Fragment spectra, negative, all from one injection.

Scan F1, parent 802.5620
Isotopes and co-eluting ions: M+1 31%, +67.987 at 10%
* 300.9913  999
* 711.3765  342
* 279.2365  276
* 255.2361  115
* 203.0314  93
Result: Best ion formula, uncertain: C43H81NO10P-. Eluted at 8.9 min. Collision energy 40.

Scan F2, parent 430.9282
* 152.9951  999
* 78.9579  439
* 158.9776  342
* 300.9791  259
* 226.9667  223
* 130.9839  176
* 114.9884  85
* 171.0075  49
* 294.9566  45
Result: Likely inorganic or metal-containing ion. The spectrum may be mixed. Eluted at 8.9 min. Collision energy 40.

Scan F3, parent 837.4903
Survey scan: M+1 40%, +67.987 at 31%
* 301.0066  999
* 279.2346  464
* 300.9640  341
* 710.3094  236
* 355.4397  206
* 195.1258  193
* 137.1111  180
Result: Best ion formula, uncertain: C43H75NaO12P-. This ion alone may not settle the call. Eluted at 8.9 min. Collision energy 40.

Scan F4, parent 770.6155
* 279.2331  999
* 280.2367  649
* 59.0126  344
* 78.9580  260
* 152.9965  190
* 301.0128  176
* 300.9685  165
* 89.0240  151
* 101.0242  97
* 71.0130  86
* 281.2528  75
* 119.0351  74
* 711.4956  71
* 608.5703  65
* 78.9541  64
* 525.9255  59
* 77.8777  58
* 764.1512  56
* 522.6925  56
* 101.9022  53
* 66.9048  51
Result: Best ion formula, uncertain: C44H84NO9-. A better scan would help confirm this. The spectrum may be mixed. Eluted at 8.9 min. Collision energy 40.

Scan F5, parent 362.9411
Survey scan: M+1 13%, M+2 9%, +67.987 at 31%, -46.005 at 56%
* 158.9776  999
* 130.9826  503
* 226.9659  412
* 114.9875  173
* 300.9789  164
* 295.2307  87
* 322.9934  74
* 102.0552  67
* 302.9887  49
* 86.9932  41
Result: Likely inorganic or metal-containing ion. Eluted at 8.9 min. Collision energy 40.

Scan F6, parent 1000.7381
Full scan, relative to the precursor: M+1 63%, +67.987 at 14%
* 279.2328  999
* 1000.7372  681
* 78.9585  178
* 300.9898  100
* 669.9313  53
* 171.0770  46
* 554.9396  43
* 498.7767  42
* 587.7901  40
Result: C59H103NO9P-; most likely C59H104NO9P as [M-H]-. No structure assigned. Eluted at 8.9 min. Collision energy 40.

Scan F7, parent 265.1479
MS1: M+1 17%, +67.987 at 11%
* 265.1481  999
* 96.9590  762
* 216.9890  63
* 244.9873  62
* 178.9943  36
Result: Ranked ion formulas (unconfirmed): C12H25O4S-, score 0.46. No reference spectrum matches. Eluted at 9.0 min. Collision energy 40.

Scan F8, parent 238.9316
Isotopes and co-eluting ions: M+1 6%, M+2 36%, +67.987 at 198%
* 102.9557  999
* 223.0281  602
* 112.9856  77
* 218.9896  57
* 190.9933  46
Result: Likely salt cluster ion: C3H3O6ClNa3-. Eluted at 8.9 min. Collision energy 40.

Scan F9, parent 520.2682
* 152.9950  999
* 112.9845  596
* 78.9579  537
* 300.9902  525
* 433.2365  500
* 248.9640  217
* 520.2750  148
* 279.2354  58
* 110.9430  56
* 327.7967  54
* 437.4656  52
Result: Composition C24H43NO9P-; not identified further. A better scan would help confirm this. The spectrum may be mixed. Eluted at 8.9 min. Collision energy 40.

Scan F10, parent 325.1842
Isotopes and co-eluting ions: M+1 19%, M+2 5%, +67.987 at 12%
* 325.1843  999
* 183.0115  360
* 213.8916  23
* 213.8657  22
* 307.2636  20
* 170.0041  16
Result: Ranked ion formulas (unconfirmed): C18H29O3S-, score 0.44. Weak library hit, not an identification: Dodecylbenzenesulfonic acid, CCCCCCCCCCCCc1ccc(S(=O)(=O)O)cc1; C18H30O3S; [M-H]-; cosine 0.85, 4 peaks. Eluted at 9.0 min. Collision energy 40.

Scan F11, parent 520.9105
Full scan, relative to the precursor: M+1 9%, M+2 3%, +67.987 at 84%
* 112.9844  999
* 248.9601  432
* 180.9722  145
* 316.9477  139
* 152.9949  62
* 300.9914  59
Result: Likely inorganic or metal-containing ion. Eluted at 8.9 min. Collision energy 40.

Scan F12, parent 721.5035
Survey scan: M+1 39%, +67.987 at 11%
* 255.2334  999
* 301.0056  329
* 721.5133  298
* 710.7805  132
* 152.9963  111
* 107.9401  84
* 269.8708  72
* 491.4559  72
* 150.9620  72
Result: Best ion formula, uncertain: C38H74O10P-. A better scan would help confirm this. Eluted at 8.9 min. Collision energy 40.

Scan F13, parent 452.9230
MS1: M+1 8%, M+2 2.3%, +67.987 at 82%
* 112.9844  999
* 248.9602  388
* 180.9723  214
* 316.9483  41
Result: Likely inorganic or metal-containing ion. Eluted at 8.9 min. Collision energy 40.

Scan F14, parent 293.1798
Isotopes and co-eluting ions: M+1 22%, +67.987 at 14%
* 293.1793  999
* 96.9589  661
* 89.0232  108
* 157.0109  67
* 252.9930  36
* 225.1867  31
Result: Ranked ion formulas (unconfirmed): C14H29O4S-, score 0.39. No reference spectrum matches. Eluted at 9.0 min. Collision energy 40.

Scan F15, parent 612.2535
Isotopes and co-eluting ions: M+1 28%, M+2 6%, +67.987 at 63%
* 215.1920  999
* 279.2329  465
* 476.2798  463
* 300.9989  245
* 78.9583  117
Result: Best ion formula, uncertain: C26H48NO9P2S-. Eluted at 8.9 min. Collision energy 40.
Peak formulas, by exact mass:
  78.9583: O3P-

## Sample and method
Organism or sample type: Triticum aestivum
Mass spectrometer: Thermo Q Exactive HF-X Orbitrap
Preparation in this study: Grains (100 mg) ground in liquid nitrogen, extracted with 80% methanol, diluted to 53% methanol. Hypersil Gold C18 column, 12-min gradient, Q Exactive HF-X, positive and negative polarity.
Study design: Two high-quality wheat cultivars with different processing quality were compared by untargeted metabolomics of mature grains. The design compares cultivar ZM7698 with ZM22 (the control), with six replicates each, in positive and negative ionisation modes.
Material: grain
Extract: 80% methanol
Strain: Zhoumai 22
Method: negative polarity, C18
Dataset: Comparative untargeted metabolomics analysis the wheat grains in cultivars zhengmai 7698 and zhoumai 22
